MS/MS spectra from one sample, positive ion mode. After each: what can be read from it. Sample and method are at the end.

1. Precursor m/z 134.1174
52.0179: 80
58.0644: 133 <C3H8N+ loss of C3H8O2>
64.9281: 134
72.0810: 213 <C4H10N+ loss of C2H6O2>
74.0600: 162 <C3H8NO+ loss of C3H8O>
74.9981: 21
77.0380: 87
80.0510: 26
86.0970: 999 <C5H12N+ loss of CH4O2>
91.0528: 165
102.0871: 182
119.0817: 77
134.1172: 373 <C6H16NO2+ precursor>
Call: C6H16NO2+; most likely C6H15NO2 as [M+H]+. No structure assigned. Elutes at 7.7 min.

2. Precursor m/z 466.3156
45.0437: 91
59.0594: 93
133.0877: 122
161.1256: 110
164.1050: 50
198.1106: 168
199.1391: 67
216.1831: 108
226.1674: 123
227.1805: 252
237.1627: 45 <C18H21+>
239.1534: 164
241.1923: 188
255.2314: 83 <C16H31O2+>
309.2303: 188 <C18H31NO3+•>
309.2522: 133
319.2384: 55
319.7355: 44
320.2437: 148 <C16H34NO5+>
320.7916: 98
337.2513: 668 <C24H33O+>
338.2402: 37
378.9080: 45
407.0866: 61
412.2862: 999 <C26H38NO3+ loss of 3 H2O>
413.2973: 203
430.2914: 306
431.9130: 60
Call: [M+H]+ of C26H43NO6; probably glycocholic acid, CC(CCC(=O)NCC(=O)O)C1CCC2C3C(O)CC4CC(O)CCC4(C)C3CC(O)C12C or a near isomer. Likely class: Steroids and steroid derivatives. Elutes at 7.7 min.
Possible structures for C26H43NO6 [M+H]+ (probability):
  glycocholic acid, CC(CCC(=O)NCC(=O)O)C1CCC2C3C(O)CC4CC(O)CCC4(C)C3CC(O)C12C 0.11
  CC(CCC(=O)NCC(=O)O)C1CCC2C3(O)CCC4CC(O)CCC4(C)C3CC(O)C12C 0.10
  glycohyocholic acid, CC(CCC(=O)NCC(=O)O)C1CCC2C3C(O)C(O)C4CC(O)CCC4(C)C3CCC12C 0.06
  CC(CCC(=O)NCC(=O)O)C1CCC2C3CC(O)C4CC(O)CCC4(C)C3CC(O)C12C 0.05
  CC(CCC(=O)NCC(=O)O)C1CCC2C3CC(O)C4C(O)CCCC4(C)C3CC(O)C12C 0.05
  other 0.63

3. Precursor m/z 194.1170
58.0647: 305 <C3H8N+>
58.0901: 22
82.0732: 240
135.0437: 999 <C8H7O2+ loss of C3H9N>
147.0223: 55
148.0880: 275 <C10H12O+•>
148.1126: 179 <C10H14N+ loss of CH2O2>
176.1062: 264 <C11H14NO+ loss of H2O>
Call: [M+H]+ of C11H15NO2; best candidate, uncertain: 3,4-Methylenedioxy-N-methylamphetamine (MDMA), CNC(C)Cc1ccc2c(c1)OCO2. Elutes at 8.1 min.
Possible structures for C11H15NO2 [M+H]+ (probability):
  3,4-Methylenedioxy-N-methylamphetamine (MDMA), CNC(C)Cc1ccc2c(c1)OCO2 0.58
  other 0.42

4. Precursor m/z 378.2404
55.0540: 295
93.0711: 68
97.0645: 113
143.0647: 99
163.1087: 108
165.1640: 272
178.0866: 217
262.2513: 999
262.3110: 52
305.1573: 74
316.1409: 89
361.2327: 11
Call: Best ion formula, uncertain: C18H37NO5P+. Elutes at 8.1 min.

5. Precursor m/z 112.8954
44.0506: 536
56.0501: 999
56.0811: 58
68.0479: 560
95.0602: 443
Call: No confident formula. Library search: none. Elutes at 8.2 min.

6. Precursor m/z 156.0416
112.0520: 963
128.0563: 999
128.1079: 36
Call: C3H11NO4P+; most likely C3H10NO4P as [M+H]+. No structure assigned. Some main peaks are unassigned, so the spectrum may be mixed. Elutes at 8.3 min.

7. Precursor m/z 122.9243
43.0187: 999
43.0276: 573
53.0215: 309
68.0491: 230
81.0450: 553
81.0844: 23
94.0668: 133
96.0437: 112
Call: No confident formula. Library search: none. Elutes at 8.3 min.

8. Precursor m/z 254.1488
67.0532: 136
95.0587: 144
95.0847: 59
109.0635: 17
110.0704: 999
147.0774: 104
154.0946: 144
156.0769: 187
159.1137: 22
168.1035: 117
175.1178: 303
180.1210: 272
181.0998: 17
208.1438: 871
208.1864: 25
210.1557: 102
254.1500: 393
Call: Neutral losses: CH2O2 to 208.1438. Fragments with one fitting formula: 110.0704 C5H8N3+, 95.0847 C7H11+, 67.0532 C5H7+. Often a marker: 110.0704 (histidine immonium); isomers are possible. No confident formula. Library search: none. Elutes at 9.0 min.

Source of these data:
Species: Homo sapiens
Mass spectrometer: 6545 Q-TOF LC/MS
Study: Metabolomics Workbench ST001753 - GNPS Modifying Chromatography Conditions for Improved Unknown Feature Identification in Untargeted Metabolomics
